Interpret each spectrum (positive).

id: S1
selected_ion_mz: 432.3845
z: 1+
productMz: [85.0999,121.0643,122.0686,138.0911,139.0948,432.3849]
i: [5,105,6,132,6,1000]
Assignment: [M+H]+ of C28H49NO2; probably N-[2-(4-hydroxyphenyl)ethyl]icosanamide, CCCCCCCCCCCCCCCCCCCC(=O)NCCc1ccc(O)cc1 or a near isomer. Likely class: Phenols. (p = 0.88). Eluted at 363 s.
Peaks: 85.0999: C6H13+ | 121.0643: C8H9O+ | 138.0911: C8H12NO+ | 432.3849: C28H50NO2+ precursor
Ranked candidates for C28H49NO2 [M+H]+: N-[2-(4-hydroxyphenyl)ethyl]icosanamide, CCCCCCCCCCCCCCCCCCCC(=O)NCCc1ccc(O)cc1 (0.50) | other (0.50)

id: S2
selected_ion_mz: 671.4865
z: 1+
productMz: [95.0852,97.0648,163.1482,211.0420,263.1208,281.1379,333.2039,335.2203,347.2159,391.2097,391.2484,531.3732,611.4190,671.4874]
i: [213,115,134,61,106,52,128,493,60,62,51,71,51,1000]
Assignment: Tentative composition C39H68NaO7+. A better scan would help confirm this. (p = 0.70). Eluted at 375 s.
Peaks: 95.0852: C7H11+ | 97.0648: C6H9O+ | 163.1482: C12H19+ | 281.1379: C15H21O5+ | 391.2484: C23H35O5+ | 671.4874: C39H68NaO7+ precursor
Ranked candidates for C39H68O7 [M+Na]+: Uvaricin, CCCCCCCCCCC(OC(C)=O)C1CCC(C2CCC(C(O)CCCCCCCCCCCCC3=CC(C)OC3=O)O2)O1 (0.16) | CCCCCCCCCCCCC(OC(C)=O)C1CCC(C(CCCCCCCCCCCCC2=CC(C)OC2=O)OC(C)=O)O1 (0.03) | CCCCCCCCCCC(OC(C)=O)C1CCC(C2CCC(C(O)CCCCCCCCCCCCC3C=C(C)OC3=O)O2)O1 (0.03) | other (0.78)

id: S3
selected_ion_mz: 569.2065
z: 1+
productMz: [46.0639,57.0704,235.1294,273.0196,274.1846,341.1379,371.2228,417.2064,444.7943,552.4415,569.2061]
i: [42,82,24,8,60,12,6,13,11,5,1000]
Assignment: [M+H]+ of C30H33ClN2O7; best candidate, uncertain: CCC(=O)c1ccc(Cl)cc1-c1cc(=O)n(C(CCOC(C)(C)C)C(=O)Nc2ccc(C(=O)O)cc2)cc1OC. A better scan would help confirm this. (p = 0.65). Eluted at 370 s.
Peaks: 46.0639: C2H8N+ | 57.0704: C4H9+ | 235.1294: C9H19N2O5+ | 569.2061: C30H34ClN2O7+ precursor
Ranked candidates for C30H33ClN2O7 [M+H]+: CCC(=O)c1ccc(Cl)cc1-c1cc(=O)n(C(CCOC(C)(C)C)C(=O)Nc2ccc(C(=O)O)cc2)cc1OC (0.65) | other (0.35)

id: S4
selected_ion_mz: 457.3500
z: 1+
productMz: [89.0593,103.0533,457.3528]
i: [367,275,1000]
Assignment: C24H50NaO6+; most likely C24H50O6 as [M+Na]+. No structure assigned. A better scan would help confirm this. (p = 0.75). Eluted at 375 s.
Peaks: 103.0533: C8H7+ | 457.3528: C24H50NaO6+ precursor
Ranked candidates for C24H50O6 [M+Na]+: CCCCCCCCCCCCCCOCCOCCOCCOCCOCCO (0.39) | CCCCCCCCCCCCC(OCCOCCOCCOCCO)C(C)(C)O (0.03) | other (0.58)

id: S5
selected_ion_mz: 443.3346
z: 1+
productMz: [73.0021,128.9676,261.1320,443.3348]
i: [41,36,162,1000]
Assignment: Tentative composition C23H48NaO6+. Likely class: Organooxygen compounds. (p = 0.71). Eluted at 372 s.
Peaks: 261.1320: C10H22NaO6+ | 443.3348: C23H48NaO6+ precursor
Ranked candidates for C23H48O6 [M+Na]+: 2-[2-[2-[2-(2-tridecoxyethoxy)ethoxy]ethoxy]ethoxy]ethanol, CCCCCCCCCCCCCOCCOCCOCCOCCOCCO (0.28) | CC(C)CCCCCCCCCCOCCOCCOCCOCCOCCO (0.04) | other (0.68)

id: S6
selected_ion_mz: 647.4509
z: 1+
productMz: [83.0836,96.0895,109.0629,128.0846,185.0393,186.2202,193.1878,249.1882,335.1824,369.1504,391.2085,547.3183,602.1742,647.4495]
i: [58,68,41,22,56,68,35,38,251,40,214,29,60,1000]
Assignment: C36H64NaO8+; most likely C36H64O8 as [M+Na]+. No structure assigned. A better scan would help confirm this. (p = 0.72). Eluted at 368 s.
Peaks: 109.0629: C5H10NaO+ | 369.1504: C16H26NaO8+ | 391.2085: C20H32NaO6+ | 647.4495: C36H64NaO8+ precursor

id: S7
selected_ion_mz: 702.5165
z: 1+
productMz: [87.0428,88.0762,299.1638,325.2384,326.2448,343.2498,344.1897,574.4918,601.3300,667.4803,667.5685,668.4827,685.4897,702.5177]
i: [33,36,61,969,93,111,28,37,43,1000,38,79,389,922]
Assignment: Tentative composition C38H72NO10+. (p = 0.76). Eluted at 372 s.
Peaks: 299.1638: C19H23O3+ | 325.2384: C19H33O4+ | 343.2498: C22H33NO2+• | 667.4803: C38H67O9+ (H2O + NH3 lost) | 685.4897: C38H69O10+ (NH3 lost) | 702.5177: C38H72NO10+ precursor

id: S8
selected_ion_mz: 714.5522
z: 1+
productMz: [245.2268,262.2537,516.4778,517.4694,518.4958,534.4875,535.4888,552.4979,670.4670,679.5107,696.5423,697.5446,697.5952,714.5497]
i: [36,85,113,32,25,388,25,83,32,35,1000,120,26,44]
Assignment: Tentatively the lipid HexCer 34:2;O3 (C40H75NO9, [M+H]+). (p = 0.69). Eluted at 369 s.
Peaks: 262.2537: C18H32N+ | 516.4778: C34H62NO2+ | 534.4875: C34H64NO3+ | 552.4979: C34H66NO4+ | 696.5423: C40H74NO8+ (H2O lost) | 714.5497: C40H76NO9+ precursor

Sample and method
Organism: Thapsia garganica
Preparation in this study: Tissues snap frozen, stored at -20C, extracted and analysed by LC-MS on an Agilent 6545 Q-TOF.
Study: Thapsia Chemical Defense
MassIVE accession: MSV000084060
